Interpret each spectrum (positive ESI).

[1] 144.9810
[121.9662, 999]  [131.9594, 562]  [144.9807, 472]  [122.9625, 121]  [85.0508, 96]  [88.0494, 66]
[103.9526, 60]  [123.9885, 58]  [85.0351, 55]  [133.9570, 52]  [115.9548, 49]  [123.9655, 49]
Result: Reads as inorganic or metal-containing ion. Elutes at 9.6 min.

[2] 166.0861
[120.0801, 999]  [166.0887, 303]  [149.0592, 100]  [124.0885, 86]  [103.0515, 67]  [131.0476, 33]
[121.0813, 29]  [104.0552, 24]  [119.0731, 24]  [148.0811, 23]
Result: [M+H]+ of C9H11NO2, probably Phenylalanine, NC(Cc1ccccc1)C(=O)O. Class: Carboxylic acids and derivatives. Elutes at 9.8 min.
Assigned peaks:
149.0592 C9H9O2+ loss of NH3
Chance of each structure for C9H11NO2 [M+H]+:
0.71 Phenylalanine, NC(Cc1ccccc1)C(=O)O
0.29 something else

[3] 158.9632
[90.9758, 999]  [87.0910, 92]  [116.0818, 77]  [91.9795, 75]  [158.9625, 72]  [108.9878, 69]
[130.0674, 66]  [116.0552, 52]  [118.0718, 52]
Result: Probably not a sample metabolite as such: salt cluster ion, C2H2O4Na3+. This scan alone may not settle the call. Elutes at 9.9 min.

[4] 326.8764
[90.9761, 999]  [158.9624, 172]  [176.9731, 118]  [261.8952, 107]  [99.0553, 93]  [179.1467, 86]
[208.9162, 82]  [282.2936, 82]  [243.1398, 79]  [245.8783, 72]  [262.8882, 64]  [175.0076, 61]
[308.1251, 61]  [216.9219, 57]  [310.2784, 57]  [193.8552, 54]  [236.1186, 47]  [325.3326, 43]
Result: Probably not a sample metabolite as such: salt cluster ion, C2H6O6Cl2Na4K+. Elutes at 9.9 min.

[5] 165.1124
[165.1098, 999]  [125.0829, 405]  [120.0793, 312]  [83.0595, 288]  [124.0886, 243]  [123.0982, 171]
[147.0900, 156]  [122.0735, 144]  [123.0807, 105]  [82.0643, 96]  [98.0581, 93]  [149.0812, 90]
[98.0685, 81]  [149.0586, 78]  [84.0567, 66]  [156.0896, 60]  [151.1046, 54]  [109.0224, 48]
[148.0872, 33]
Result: The ion at 83.0595 would be the monomer if this is a proton-bound dimer. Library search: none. Formula: undetermined. By mass alone: 83.0595 C4H7N2+, 82.0643 C5H8N+. Elutes at 10.0 min.

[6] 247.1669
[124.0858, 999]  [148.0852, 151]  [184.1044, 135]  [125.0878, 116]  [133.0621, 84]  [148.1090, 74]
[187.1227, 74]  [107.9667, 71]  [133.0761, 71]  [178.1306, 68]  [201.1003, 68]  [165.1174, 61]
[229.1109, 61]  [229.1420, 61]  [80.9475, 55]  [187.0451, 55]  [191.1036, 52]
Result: The ion is C12H19N6+. This scan alone may not settle the call. Elutes at 10.0 min.
Assigned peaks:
191.1036 C8H11N6+ loss of C4H8
148.0852 C8H10N3+ loss of C4H9N3
133.0761 C8H9N2+ loss of C4H10N4
124.0858 C6H10N3+ loss of C6H9N3

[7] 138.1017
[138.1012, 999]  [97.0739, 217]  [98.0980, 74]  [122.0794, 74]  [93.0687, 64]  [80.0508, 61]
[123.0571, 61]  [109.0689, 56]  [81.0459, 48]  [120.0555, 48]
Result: The ion is C7H12N3+. This scan alone may not settle the call. Elutes at 10.0 min.

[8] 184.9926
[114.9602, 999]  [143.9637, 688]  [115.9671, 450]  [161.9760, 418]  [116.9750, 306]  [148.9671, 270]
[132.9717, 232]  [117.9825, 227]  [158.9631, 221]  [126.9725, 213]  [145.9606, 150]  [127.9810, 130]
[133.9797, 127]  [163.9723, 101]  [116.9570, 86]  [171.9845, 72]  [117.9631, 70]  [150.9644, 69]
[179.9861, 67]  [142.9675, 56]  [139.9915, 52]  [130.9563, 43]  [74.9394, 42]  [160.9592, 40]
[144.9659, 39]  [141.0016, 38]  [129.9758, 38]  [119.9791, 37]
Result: Reads as inorganic or metal-containing ion. Elutes at 10.0 min.

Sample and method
Acquired on: maXis
Method: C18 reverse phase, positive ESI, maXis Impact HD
Run type: blank
Data set: HMP cultures full set
Keywords: bacteria, cultures, gut
